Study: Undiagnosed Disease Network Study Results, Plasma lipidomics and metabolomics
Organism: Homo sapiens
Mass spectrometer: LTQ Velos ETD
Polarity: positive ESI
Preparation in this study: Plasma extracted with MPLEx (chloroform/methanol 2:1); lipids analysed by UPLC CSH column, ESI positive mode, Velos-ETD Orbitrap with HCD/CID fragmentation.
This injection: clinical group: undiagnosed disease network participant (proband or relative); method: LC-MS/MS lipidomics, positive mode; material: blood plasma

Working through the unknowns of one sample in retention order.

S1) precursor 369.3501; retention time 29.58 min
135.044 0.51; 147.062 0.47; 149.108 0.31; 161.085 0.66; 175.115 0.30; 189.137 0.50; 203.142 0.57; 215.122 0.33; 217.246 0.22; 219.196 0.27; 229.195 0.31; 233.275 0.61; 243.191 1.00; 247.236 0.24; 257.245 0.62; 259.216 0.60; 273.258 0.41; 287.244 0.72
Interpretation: Tentative composition C27H45+. This scan alone may not settle the call. Some main peaks are unassigned, so the spectrum may be mixed.

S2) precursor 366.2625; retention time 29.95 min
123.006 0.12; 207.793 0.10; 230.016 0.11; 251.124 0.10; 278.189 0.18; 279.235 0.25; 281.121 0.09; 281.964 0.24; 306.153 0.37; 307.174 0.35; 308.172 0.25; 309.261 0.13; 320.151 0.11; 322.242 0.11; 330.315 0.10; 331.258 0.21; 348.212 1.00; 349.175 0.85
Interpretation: Tentative composition C21H36NO4+. This scan alone may not settle the call. Some main peaks are unassigned, so the spectrum may be mixed.

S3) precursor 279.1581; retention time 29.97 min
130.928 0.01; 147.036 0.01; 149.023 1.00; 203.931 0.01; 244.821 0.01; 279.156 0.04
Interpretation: Likely formula C16H22O4 ([M+H]+, ion C16H23O4+).
Ranked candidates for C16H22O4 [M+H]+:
- Dibutyl phthalate, CCCCOC(=O)c1ccccc1C(=O)OCCCC, p=27%
- Octyl hydrogen phthalate, CCCCCCCCOC(=O)c1ccccc1C(=O)O, p=7%
- Diisobutyl phthalate, CC(C)COC(=O)c1ccccc1C(=O)OCC(C)C, p=7%
- something else, p=59%
Fragment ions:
- 149.023: C8H5O3+ loss of C8H18O
- 279.156: C16H23O4+ (precursor)

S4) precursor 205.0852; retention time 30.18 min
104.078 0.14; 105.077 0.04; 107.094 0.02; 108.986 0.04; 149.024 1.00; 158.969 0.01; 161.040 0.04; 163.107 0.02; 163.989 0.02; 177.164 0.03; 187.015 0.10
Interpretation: Likely formula C12H12O3 ([M+H]+, ion C12H13O3+).
Fragment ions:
- 149.024: C8H5O3+ loss of C4H8

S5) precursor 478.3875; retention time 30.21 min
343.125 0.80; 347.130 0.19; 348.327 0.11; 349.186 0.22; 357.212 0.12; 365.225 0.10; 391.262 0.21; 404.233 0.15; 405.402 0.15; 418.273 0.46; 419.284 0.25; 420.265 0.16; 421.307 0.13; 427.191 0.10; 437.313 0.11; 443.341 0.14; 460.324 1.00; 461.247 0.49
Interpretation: Tentative composition C29H52NO4+. Some main peaks are unassigned, so the spectrum may be mixed.

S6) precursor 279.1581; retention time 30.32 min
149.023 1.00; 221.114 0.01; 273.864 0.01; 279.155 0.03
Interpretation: Likely formula C16H22O4 ([M+H]+, ion C16H23O4+). Likely class: Benzene and substituted derivatives.
Ranked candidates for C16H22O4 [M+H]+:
- Dibutyl phthalate, CCCCOC(=O)c1ccccc1C(=O)OCCCC, p=27%
- Diisobutyl phthalate, CC(C)COC(=O)c1ccccc1C(=O)OCC(C)C, p=7%
- Octyl hydrogen phthalate, CCCCCCCCOC(=O)c1ccccc1C(=O)O, p=7%
- something else, p=59%
Fragment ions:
- 149.023: C8H5O3+ loss of C8H18O

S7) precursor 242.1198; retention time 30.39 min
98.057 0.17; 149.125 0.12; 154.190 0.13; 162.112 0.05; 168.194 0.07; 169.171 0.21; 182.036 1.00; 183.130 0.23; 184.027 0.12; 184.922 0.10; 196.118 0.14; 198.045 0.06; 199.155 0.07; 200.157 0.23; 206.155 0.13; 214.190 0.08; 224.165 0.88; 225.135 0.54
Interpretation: Tentative composition C12H20NO2S+. This scan alone may not settle the call. Some main peaks are unassigned, so the spectrum may be mixed.

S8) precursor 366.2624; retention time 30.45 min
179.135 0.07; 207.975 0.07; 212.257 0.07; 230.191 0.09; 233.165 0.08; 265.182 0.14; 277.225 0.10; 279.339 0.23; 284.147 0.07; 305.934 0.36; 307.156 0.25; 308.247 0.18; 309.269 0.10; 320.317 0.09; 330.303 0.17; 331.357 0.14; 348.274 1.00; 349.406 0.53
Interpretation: Tentative composition C21H36NO4+. Some main peaks are unassigned, so the spectrum may be mixed.

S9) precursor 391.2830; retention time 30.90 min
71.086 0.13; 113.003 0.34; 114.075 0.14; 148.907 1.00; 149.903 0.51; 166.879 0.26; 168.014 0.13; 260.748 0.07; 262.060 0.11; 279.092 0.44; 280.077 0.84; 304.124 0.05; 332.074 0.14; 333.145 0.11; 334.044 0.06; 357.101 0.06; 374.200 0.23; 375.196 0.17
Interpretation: Tentative composition C24H39O4+. This scan alone may not settle the call. Some main peaks are unassigned, so the spectrum may be mixed.

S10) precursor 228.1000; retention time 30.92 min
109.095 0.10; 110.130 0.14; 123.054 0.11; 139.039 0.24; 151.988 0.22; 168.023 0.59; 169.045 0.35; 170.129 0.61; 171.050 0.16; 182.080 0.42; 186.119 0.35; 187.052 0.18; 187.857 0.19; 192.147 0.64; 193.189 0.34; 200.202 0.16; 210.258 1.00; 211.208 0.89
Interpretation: Unknown.

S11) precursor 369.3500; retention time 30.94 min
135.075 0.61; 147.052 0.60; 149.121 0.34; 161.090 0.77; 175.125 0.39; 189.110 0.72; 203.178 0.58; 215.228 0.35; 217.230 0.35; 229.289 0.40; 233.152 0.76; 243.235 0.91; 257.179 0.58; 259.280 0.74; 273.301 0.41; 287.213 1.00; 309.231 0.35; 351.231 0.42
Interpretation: Ion formula C27H45+; adduct and structure open. This scan alone may not settle the call. Some main peaks are unassigned, so the spectrum may be mixed.

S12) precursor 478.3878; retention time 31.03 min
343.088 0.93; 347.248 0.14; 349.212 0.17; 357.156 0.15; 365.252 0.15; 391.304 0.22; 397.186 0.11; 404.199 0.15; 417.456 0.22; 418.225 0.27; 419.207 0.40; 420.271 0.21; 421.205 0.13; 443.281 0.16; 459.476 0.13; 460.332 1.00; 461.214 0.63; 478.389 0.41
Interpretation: Tentative composition C29H52NO4+. This scan alone may not settle the call. Some main peaks are unassigned, so the spectrum may be mixed.

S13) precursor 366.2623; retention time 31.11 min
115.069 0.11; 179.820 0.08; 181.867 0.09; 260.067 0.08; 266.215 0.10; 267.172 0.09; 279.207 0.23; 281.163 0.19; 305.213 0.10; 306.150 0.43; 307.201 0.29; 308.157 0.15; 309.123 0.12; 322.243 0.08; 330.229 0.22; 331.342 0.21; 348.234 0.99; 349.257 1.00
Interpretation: Tentative composition C21H36NO4+. This scan alone may not settle the call. Some main peaks are unassigned, so the spectrum may be mixed.

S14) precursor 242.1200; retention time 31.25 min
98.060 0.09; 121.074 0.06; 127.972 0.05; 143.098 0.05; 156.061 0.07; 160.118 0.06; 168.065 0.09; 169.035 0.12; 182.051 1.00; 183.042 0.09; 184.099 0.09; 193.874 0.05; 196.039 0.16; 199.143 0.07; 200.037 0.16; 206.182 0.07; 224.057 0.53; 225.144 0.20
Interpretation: Tentative composition C12H20NO2S+. This scan alone may not settle the call. Some main peaks are unassigned, so the spectrum may be mixed.

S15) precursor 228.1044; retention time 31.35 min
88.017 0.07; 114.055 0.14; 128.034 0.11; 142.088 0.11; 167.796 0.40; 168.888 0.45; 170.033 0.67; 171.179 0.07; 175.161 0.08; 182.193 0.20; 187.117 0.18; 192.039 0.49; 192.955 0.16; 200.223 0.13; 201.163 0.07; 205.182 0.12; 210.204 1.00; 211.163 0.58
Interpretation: By mass alone: 114.055 C5H8NO2+.

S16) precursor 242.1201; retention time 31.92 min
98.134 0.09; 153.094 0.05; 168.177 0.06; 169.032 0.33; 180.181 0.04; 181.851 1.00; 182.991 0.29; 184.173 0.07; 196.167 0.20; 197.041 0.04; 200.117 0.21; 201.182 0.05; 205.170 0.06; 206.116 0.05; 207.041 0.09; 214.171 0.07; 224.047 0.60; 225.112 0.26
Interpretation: Tentative composition C12H20NO2S+. This scan alone may not settle the call. Some main peaks are unassigned, so the spectrum may be mixed.

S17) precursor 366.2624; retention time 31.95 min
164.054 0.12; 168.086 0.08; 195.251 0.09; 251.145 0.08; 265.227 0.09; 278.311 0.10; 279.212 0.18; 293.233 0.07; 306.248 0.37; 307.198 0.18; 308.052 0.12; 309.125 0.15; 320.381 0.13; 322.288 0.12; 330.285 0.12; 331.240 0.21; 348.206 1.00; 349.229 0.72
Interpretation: Tentative composition C21H36NO4+. This scan alone may not settle the call. Some main peaks are unassigned, so the spectrum may be mixed.

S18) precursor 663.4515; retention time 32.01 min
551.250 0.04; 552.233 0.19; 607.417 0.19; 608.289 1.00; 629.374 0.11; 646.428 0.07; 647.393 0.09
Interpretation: Ion formula C42H64O4P+; adduct and structure open. This scan alone may not settle the call. Some main peaks are unassigned, so the spectrum may be mixed.

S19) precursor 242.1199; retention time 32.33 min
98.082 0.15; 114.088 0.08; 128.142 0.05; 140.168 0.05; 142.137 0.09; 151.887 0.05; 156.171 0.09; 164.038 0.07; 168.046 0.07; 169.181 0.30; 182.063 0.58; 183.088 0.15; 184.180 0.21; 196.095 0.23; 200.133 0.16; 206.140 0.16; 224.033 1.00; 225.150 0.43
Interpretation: Tentative composition C12H20NO2S+. This scan alone may not settle the call. Some main peaks are unassigned, so the spectrum may be mixed.

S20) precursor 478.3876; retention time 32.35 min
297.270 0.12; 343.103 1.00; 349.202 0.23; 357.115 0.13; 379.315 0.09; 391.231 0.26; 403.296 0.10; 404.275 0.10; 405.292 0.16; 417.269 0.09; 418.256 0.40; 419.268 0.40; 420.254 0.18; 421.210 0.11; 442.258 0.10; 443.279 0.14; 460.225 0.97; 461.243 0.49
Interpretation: Tentative composition C29H52NO4+. Some main peaks are unassigned, so the spectrum may be mixed.

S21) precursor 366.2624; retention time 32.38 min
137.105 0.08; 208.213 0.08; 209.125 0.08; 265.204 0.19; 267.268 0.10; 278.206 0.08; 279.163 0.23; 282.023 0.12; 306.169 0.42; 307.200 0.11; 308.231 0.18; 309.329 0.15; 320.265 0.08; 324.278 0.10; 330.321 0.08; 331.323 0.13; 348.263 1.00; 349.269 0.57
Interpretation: Tentative composition C21H36NO4+. Some main peaks are unassigned, so the spectrum may be mixed.

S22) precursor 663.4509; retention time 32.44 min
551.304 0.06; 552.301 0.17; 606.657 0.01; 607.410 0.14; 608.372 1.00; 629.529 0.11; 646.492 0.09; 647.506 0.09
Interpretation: Ion formula C42H64O4P+; adduct and structure open. This scan alone may not settle the call. Some main peaks are unassigned, so the spectrum may be mixed.

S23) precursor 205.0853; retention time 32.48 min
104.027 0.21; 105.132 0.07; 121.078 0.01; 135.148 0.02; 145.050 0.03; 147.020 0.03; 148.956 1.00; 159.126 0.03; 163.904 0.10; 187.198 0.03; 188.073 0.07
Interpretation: Tentative composition C12H13O3+. This scan alone may not settle the call. Some main peaks are unassigned, so the spectrum may be mixed.

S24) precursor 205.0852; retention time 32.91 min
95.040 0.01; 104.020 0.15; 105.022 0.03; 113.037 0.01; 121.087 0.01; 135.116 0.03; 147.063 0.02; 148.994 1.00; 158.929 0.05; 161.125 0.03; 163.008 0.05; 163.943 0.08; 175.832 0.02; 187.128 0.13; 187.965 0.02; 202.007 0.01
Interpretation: Ion formula C12H13O3+; adduct and structure open. This scan alone may not settle the call. Some main peaks are unassigned, so the spectrum may be mixed.

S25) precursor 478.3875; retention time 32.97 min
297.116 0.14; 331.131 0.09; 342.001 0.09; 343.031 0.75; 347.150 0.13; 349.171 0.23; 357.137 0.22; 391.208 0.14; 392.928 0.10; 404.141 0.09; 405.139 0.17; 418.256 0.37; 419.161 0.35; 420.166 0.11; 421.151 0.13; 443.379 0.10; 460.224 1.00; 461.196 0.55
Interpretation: Tentative composition C29H52NO4+. Some main peaks are unassigned, so the spectrum may be mixed.
